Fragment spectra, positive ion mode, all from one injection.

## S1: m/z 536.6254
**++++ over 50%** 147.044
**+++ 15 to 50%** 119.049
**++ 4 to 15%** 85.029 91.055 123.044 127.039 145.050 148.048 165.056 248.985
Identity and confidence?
By mass alone: 127.039 C6H7O3+, 85.029 C4H5O2+. Formula: undetermined. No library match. tR 13.2 min.

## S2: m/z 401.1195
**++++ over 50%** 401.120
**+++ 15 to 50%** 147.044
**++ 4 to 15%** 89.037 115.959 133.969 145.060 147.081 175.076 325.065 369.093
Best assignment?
Tentative composition C19H22NaO8+. tR 13.6 min.

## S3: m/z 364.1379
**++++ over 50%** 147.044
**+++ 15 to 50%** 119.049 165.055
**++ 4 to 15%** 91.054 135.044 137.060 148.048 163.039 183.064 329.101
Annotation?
C18H22NO7+; most likely C18H18O7 as [M+NH4]+. No structure assigned. Estimated probability 0.80. tR 13.0 min.

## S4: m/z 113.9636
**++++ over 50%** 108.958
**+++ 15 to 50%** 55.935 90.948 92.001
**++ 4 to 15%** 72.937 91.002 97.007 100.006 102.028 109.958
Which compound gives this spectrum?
Likely inorganic or metal-containing ion. Estimated probability 0.80. tR 13.4 min.

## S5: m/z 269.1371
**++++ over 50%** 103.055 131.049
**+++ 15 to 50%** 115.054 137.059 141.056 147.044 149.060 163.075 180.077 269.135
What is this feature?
Tentative composition C14H21O5+. Estimated probability 0.57. tR 13.4 min.

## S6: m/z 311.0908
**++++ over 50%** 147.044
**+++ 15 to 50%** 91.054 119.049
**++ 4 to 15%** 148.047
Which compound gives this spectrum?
By mass alone: 91.054 C7H7+. Commonly read as 91.054 (benzyl or tropylium), though other structures fit. Formula: undetermined. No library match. tR 13.1 min.

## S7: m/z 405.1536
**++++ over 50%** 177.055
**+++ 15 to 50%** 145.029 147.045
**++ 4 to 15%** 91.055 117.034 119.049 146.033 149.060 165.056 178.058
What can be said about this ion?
C21H25O8+; most likely C21H24O8 as [M+H]+. No structure assigned. Estimated probability 0.85. tR 13.4 min.

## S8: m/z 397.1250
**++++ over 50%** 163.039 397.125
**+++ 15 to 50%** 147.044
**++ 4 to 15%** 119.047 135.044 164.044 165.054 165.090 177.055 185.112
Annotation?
Tentative composition C20H22NaO7+. Estimated probability 0.83. tR 13.1 min.

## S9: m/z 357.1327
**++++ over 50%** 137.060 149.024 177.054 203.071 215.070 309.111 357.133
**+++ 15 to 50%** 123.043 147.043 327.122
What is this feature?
Tentative composition C20H21O6+. Estimated probability 0.81. tR 13.3 min.

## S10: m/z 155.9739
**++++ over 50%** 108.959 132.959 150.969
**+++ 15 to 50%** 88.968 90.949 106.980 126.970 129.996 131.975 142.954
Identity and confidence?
Likely inorganic or metal-containing ion. Estimated probability 0.80. tR 13.3 min.

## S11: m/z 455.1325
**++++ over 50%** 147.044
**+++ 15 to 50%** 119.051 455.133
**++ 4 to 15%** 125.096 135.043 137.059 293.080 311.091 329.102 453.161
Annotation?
Mass differences fit C6H10O5 to 293.080. Tentative composition C24H23O9+. Estimated probability 0.78. tR 13.2 min.

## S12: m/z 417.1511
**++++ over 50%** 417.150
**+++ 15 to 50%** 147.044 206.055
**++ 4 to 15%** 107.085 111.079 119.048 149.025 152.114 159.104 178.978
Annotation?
By mass alone: 107.085 C8H11+. Formula: undetermined. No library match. tR 13.4 min.

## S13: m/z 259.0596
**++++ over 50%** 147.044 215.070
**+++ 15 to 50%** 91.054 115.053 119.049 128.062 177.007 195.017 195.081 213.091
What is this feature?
Mass differences fit CO2 to 215.070. Tentative composition C14H11O5+. tR 13.6 min.

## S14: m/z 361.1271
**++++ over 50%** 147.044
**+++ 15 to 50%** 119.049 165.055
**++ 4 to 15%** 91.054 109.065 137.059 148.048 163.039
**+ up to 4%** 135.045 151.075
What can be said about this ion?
C19H21O7+; most likely C19H20O7 as [M+H]+. No structure assigned. Estimated probability 0.73. tR 13.5 min.

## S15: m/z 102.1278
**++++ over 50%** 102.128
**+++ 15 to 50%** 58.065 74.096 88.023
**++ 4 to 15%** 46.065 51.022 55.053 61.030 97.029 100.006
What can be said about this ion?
Mass differences fit C2H4 to 74.096, C4H8 to 46.065. Tentative composition C6H16N+. tR 13.4 min.

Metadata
Organism or sample type: Stereospermum acuminatissimum
Study design: Dereplication of iridoid-type compounds in an extract of Stereospermum acuminatissimum using GNPS molecular networking.
Project: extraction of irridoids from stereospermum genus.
